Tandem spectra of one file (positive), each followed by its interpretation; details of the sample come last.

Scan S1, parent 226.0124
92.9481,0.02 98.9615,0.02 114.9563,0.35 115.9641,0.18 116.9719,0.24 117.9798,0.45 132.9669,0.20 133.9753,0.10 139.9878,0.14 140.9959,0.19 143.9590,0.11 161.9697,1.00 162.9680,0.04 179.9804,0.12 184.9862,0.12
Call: Likely inorganic or metal-containing ion. Estimated probability 0.80. tR 6.1 min.

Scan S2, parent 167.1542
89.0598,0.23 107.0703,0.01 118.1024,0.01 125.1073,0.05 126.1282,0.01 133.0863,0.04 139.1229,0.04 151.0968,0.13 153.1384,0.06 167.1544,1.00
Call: Best ion formula, uncertain: C10H19N2+. A better scan would help confirm this. tR 5.0 min.

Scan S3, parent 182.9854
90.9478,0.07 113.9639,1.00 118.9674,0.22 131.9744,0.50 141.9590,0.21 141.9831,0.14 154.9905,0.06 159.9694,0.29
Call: Likely inorganic or metal-containing ion. Estimated probability 0.80. tR 5.7 min.

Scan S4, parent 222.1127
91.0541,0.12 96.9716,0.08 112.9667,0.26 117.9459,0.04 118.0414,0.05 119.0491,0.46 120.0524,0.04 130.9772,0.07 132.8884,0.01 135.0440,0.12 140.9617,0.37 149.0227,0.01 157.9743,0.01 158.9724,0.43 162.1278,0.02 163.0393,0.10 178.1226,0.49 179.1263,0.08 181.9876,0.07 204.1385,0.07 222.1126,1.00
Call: Best ion formula, uncertain: C12H16NO3+. tR 5.3 min.

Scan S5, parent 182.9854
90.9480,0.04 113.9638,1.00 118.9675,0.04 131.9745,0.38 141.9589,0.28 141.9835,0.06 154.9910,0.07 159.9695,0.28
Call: Likely inorganic or metal-containing ion. Estimated probability 0.80. tR 6.2 min.

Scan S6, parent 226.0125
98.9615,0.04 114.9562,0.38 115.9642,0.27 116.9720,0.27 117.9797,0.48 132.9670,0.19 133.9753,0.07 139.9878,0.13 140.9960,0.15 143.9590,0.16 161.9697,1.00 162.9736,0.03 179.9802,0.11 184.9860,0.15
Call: Likely inorganic or metal-containing ion. Estimated probability 0.80. tR 5.6 min.

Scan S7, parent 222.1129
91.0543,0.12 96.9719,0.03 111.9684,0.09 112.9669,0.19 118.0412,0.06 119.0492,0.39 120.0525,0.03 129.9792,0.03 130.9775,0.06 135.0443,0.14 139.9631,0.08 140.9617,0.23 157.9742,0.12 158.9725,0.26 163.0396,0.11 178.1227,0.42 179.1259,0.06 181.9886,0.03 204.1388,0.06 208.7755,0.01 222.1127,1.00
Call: Best ion formula, uncertain: C12H16NO3+. Estimated probability 0.51. tR 5.6 min.
Peak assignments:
  91.0543: C7H7+ (C5H9NO3 lost)
  118.0412: C8H6O+•
  119.0492: C8H7O+ (C4H9NO2 lost)
  135.0443: C8H7O2+ (C4H9NO lost)
  163.0396: C9H7O3+ (C3H9N lost)
  178.1227: C11H16NO+ (CO2 lost)
  222.1127: C12H16NO3+ (precursor)

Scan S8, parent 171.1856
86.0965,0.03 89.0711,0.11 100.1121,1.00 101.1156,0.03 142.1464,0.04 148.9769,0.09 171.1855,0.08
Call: C10H23N2+; most likely C10H22N2 as [M+H]+. No structure assigned. Estimated probability 0.87. tR 4.8 min.
Peak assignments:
  100.1121: C6H14N+ (C4H9N lost)
  171.1855: C10H23N2+ (precursor)

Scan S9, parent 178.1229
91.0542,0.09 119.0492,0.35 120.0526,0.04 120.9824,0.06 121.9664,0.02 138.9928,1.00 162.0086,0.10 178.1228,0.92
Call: Best ion formula, uncertain: C11H16NO+. tR 5.4 min.

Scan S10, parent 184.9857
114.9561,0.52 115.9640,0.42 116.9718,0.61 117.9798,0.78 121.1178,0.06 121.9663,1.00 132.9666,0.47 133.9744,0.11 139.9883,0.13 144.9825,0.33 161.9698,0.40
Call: Likely inorganic or metal-containing ion. Estimated probability 0.80. tR 5.1 min.

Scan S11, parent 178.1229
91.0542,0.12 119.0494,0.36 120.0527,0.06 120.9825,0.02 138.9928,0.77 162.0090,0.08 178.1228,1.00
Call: Ion formula C11H16NO+; adduct and structure open. tR 5.7 min.

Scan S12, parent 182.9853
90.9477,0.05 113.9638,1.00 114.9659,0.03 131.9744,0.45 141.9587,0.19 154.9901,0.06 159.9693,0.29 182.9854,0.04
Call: Likely inorganic or metal-containing ion. Estimated probability 0.80. tR 5.9 min.

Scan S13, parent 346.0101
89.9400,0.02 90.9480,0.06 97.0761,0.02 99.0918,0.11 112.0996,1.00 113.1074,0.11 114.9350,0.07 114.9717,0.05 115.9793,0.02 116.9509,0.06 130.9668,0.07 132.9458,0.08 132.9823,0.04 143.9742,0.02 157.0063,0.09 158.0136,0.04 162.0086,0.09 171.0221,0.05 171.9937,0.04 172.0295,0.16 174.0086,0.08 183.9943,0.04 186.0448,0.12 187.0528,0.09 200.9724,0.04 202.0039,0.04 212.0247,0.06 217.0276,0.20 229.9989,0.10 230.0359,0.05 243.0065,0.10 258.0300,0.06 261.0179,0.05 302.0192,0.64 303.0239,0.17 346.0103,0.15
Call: Losses from the precursor: CO2 to 302.0192. Low-mass fragments fit 113.1074 C6H13N2+, 99.0918 C5H11N2+. tR 6.0 min.

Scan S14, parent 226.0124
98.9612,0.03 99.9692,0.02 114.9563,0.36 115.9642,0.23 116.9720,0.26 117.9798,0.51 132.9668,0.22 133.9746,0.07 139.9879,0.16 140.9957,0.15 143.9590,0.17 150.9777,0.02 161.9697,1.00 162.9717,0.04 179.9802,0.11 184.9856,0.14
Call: Likely inorganic or metal-containing ion. Estimated probability 0.80. tR 5.4 min.

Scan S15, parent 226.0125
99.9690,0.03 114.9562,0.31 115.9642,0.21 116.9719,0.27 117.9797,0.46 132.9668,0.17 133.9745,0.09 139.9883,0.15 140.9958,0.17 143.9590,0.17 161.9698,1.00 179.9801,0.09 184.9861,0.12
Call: Likely inorganic or metal-containing ion. Estimated probability 0.80. tR 5.9 min.

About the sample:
Instrument: Q Exactive
Method: HILIC positive DDA Q Exactive
Run type: blank
Data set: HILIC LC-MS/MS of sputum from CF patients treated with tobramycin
Tags: Cystic fibrosis, HILIC, Sputum
MassIVE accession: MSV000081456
